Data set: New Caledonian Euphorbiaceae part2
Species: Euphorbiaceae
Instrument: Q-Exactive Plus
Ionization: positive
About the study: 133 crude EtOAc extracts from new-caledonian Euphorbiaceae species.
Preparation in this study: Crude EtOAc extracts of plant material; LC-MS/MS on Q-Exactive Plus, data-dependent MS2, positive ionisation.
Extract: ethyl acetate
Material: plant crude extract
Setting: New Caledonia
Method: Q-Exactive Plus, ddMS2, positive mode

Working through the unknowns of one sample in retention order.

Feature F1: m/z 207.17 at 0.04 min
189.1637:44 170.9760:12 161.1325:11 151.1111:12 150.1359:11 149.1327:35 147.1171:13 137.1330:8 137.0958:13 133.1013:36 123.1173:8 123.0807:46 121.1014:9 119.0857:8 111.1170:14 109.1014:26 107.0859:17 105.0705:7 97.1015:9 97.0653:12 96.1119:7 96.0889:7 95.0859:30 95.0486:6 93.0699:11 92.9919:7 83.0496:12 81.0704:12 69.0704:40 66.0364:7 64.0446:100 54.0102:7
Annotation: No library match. No confident formula.

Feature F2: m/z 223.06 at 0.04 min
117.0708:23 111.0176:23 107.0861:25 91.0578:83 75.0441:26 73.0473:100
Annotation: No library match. No confident formula. Fragments with one fitting formula: 117.0708 C9H9+, 75.0441 C3H7O2+.

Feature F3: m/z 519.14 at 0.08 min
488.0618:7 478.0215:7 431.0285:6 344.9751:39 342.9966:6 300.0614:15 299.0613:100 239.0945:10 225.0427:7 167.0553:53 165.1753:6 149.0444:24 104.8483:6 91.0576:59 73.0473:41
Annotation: Likely siloxane background ion. Estimated probability 0.95.

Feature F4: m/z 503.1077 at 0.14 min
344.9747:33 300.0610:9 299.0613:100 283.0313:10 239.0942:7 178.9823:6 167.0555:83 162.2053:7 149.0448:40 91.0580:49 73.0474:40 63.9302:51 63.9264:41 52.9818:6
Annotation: Likely siloxane background ion. Estimated probability 0.95.

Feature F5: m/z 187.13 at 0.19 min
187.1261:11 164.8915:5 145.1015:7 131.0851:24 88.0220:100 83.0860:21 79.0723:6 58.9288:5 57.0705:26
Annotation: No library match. No confident formula.

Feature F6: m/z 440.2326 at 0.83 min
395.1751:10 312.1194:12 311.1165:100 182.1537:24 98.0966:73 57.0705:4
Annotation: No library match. No confident formula. Fragments with one fitting formula: 98.0966 C6H12N+.

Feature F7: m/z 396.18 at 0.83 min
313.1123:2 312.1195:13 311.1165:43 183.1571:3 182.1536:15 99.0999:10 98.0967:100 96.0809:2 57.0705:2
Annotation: Best ion formula, uncertain: C18H27N4O4S+. The selected precursor is its M+1 isotope peak. Estimated probability 0.69.

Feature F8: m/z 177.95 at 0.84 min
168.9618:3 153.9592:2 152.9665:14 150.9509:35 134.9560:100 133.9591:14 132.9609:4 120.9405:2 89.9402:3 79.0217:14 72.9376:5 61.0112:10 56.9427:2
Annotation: Likely inorganic or metal-containing ion. Estimated probability 0.65.

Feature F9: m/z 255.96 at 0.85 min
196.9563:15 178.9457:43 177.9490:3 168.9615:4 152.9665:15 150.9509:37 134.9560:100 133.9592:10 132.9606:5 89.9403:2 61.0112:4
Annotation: Likely inorganic or metal-containing ion. Estimated probability 0.80.

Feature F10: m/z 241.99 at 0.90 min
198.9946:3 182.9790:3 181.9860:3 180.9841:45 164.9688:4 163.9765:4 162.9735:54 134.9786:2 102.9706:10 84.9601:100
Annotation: Likely inorganic or metal-containing ion. Estimated probability 0.80.

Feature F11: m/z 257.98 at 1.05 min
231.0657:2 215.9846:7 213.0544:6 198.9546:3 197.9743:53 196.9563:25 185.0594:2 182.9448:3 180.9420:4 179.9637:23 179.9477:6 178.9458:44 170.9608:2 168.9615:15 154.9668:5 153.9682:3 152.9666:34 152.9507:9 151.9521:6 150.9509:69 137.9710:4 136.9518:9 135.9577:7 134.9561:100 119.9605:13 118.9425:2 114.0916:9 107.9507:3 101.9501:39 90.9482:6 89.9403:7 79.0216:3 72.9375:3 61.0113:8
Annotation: Likely inorganic or metal-containing ion. Estimated probability 0.80.

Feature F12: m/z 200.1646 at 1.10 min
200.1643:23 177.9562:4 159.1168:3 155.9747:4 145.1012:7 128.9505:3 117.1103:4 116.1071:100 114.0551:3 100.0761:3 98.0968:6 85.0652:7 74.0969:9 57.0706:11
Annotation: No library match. No confident formula. Fragments with one fitting formula: 98.0968 C6H12N+, 85.0652 C5H9O+, 74.0969 C4H12N+, 57.0706 C4H9+.

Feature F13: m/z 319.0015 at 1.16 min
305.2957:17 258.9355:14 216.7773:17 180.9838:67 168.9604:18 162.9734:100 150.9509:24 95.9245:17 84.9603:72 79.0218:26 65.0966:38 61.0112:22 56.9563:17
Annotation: Likely inorganic or metal-containing ion. Estimated probability 0.65.

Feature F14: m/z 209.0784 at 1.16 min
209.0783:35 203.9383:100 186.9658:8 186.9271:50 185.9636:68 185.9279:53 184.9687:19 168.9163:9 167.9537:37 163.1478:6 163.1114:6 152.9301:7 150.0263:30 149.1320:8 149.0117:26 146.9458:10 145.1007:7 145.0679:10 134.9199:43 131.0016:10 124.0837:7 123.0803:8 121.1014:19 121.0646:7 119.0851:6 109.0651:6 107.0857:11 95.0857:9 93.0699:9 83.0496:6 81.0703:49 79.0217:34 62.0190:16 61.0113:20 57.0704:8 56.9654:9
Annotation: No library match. No confident formula. Fragments with one fitting formula: 119.0851 C9H11+, 109.0651 C7H9O+, 107.0857 C8H11+, 95.0857 C7H11+, 93.0699 C7H9+, 83.0496 C5H7O+, 81.0703 C6H9+, 57.0704 C4H9+.

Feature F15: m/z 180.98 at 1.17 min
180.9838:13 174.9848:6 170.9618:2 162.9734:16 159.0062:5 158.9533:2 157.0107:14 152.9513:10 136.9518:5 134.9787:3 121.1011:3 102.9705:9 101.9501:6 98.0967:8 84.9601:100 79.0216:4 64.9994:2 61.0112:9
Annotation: Likely inorganic or metal-containing ion. Estimated probability 0.80.

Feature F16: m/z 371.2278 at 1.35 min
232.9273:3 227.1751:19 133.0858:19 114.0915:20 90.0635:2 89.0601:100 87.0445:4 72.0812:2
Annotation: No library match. No confident formula. Fragments with one fitting formula: 114.0915 C6H12NO+, 89.0601 C4H9O2+. Often a marker: 89.0601 (polyethylene glycol unit); isomers are possible.
